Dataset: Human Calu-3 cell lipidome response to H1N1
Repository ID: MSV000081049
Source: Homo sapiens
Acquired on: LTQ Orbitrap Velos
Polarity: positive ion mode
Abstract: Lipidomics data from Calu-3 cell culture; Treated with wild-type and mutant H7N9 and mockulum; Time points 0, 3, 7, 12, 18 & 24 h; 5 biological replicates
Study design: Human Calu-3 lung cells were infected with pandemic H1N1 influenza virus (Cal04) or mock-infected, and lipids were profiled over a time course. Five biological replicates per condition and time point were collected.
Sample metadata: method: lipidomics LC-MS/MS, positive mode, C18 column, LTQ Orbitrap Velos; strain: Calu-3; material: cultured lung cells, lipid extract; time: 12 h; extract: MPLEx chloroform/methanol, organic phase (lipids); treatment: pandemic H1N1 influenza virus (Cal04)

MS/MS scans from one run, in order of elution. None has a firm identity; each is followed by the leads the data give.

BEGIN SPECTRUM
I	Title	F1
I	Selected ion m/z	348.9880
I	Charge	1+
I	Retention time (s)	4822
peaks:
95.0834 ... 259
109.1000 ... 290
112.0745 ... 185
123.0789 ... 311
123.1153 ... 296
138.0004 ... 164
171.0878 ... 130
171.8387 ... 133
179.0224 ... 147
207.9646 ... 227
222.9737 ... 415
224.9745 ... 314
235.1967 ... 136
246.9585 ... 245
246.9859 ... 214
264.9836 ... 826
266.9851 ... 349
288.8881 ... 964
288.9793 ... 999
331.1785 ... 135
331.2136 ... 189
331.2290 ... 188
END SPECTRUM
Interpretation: Likely inorganic or metal-containing ion. Estimated probability 0.80.

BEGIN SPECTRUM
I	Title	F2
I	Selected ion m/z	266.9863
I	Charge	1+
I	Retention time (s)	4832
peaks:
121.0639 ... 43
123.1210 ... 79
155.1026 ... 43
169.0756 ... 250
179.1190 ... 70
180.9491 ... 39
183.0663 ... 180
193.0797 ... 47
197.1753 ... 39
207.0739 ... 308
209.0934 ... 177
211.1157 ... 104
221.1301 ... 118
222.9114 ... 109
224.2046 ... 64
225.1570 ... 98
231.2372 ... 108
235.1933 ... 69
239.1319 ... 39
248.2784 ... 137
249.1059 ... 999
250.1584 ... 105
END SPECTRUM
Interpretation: Likely inorganic or metal-containing ion. This scan alone may not settle the call. Estimated probability 0.78.

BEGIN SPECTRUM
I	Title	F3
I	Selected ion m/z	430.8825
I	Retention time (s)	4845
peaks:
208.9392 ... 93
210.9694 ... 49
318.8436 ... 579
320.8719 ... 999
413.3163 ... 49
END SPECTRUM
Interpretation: Likely inorganic or metal-containing ion. This scan alone may not settle the call. Estimated probability 0.78.

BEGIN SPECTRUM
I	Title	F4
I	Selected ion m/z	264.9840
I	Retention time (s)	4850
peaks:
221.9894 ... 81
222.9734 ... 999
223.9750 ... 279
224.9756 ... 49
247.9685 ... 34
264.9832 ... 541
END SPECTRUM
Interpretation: Likely inorganic or metal-containing ion. Estimated probability 0.80.

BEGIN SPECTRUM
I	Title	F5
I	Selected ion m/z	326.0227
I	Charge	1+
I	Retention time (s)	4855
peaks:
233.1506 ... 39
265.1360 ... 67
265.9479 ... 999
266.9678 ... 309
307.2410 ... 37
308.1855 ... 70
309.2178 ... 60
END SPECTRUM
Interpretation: Likely inorganic or metal-containing ion. Estimated probability 0.80.

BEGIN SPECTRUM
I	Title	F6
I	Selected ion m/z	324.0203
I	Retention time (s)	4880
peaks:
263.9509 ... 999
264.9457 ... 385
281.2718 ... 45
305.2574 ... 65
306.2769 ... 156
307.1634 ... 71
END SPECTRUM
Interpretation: Likely inorganic or metal-containing ion. This scan alone may not settle the call. Estimated probability 0.76.

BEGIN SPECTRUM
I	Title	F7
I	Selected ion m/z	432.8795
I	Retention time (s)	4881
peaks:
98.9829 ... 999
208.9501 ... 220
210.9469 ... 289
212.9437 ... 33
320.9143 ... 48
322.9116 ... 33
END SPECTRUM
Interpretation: Likely inorganic or metal-containing ion. Estimated probability 0.80.

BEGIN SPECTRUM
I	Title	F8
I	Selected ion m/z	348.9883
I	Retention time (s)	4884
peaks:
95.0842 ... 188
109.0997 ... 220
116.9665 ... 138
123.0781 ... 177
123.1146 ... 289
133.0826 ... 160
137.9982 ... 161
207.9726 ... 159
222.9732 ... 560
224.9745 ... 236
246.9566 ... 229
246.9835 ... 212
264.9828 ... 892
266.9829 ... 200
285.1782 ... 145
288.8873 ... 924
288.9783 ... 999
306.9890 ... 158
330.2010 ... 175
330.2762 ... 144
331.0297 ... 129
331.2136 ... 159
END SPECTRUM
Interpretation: Likely inorganic or metal-containing ion. Estimated probability 0.80.

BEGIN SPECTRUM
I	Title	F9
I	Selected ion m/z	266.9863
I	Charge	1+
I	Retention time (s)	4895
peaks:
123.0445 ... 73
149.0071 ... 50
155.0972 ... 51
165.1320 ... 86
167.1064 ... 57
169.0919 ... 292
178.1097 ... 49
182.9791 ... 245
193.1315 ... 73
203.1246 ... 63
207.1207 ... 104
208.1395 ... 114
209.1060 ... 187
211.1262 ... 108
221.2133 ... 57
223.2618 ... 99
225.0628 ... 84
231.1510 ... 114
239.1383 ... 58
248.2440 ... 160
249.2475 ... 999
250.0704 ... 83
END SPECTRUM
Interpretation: Likely inorganic or metal-containing ion. This scan alone may not settle the call. Estimated probability 0.78.

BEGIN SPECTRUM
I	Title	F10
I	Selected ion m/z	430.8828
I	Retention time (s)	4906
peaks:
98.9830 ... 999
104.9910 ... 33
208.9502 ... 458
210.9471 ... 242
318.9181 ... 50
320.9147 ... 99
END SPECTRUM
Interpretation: Likely inorganic or metal-containing ion. Estimated probability 0.80.

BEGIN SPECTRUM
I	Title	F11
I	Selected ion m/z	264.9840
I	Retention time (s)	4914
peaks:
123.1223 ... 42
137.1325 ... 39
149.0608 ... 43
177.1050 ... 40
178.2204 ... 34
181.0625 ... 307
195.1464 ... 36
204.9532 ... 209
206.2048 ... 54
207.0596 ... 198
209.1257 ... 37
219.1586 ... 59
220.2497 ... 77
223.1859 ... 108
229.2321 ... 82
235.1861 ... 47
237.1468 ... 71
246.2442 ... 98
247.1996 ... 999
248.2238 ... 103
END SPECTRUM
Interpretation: Likely inorganic or metal-containing ion. This scan alone may not settle the call. Estimated probability 0.78.

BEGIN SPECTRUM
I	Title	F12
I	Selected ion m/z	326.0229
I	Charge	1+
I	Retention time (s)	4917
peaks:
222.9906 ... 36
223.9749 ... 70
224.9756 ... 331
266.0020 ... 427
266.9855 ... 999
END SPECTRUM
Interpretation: Likely inorganic or metal-containing ion. Estimated probability 0.80.

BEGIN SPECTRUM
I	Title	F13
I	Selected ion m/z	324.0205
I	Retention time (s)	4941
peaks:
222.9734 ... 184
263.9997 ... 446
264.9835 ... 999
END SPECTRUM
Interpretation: Likely inorganic or metal-containing ion. This scan alone may not settle the call. Estimated probability 0.77.

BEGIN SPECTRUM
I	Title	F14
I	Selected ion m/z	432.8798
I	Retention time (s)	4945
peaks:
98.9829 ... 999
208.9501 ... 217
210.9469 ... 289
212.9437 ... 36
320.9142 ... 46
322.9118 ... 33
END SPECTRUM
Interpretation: Likely inorganic or metal-containing ion. Estimated probability 0.80.

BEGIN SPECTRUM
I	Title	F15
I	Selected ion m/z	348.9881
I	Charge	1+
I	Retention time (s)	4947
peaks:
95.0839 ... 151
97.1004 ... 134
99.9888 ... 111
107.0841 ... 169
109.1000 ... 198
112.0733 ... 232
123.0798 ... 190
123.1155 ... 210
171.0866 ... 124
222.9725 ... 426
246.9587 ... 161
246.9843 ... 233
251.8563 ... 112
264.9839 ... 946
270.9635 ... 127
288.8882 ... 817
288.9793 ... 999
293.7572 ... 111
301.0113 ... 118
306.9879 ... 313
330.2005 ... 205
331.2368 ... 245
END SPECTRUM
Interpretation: Likely inorganic or metal-containing ion. Estimated probability 0.80.

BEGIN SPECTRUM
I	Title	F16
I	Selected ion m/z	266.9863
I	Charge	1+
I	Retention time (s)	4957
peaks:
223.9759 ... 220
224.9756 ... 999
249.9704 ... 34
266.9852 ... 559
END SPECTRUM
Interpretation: Likely inorganic or metal-containing ion. Estimated probability 0.80.

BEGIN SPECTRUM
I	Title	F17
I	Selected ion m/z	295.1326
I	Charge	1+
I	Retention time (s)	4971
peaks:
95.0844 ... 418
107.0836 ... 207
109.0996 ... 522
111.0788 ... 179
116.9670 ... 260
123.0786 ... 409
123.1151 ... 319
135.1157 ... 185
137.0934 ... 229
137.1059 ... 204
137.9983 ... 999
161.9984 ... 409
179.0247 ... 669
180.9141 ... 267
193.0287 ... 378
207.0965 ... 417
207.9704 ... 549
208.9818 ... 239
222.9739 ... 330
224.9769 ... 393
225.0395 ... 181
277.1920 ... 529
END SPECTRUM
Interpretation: No confident formula. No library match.

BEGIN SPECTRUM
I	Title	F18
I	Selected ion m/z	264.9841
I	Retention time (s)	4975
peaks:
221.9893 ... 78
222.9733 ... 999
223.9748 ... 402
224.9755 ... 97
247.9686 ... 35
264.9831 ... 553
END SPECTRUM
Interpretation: Likely inorganic or metal-containing ion. Estimated probability 0.80.

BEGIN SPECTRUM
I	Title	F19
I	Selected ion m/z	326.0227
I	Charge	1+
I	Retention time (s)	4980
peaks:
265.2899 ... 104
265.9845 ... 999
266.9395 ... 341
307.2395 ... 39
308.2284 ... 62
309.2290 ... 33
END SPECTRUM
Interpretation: Likely inorganic or metal-containing ion. Estimated probability 0.80.

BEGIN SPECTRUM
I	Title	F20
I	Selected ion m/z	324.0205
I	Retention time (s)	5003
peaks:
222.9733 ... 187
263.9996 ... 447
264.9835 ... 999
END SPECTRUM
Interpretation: Mass differences fit C2H4O2 to 263.9996. Candidate ion formulas, none certain: C9H10NO12+ (100% of fragment height); C10H14NO7S2+ (100% of fragment height); C13H11ClN3O3S+ (100% of fragment height). The first would be C9H9NO12 as [M+H]+. Assuming C9H10NO12+: fragment formulas: 264.9835 C7H5O11+, 263.9996 C7H6NO10+, 222.9733 C5H3O10+. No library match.

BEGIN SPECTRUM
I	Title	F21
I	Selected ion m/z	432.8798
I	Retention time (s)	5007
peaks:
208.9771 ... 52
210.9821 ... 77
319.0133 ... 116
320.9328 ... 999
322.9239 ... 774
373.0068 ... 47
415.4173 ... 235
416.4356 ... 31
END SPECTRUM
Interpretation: Likely inorganic or metal-containing ion. This scan alone may not settle the call. Estimated probability 0.76.

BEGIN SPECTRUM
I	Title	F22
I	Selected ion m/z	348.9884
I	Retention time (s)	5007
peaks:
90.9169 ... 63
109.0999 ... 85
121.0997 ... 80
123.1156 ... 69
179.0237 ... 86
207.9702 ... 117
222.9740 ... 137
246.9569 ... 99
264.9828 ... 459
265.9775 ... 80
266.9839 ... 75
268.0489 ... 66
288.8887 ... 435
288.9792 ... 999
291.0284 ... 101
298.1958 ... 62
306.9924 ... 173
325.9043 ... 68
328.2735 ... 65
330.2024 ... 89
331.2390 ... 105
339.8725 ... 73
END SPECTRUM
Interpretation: Likely inorganic or metal-containing ion. Estimated probability 0.80.
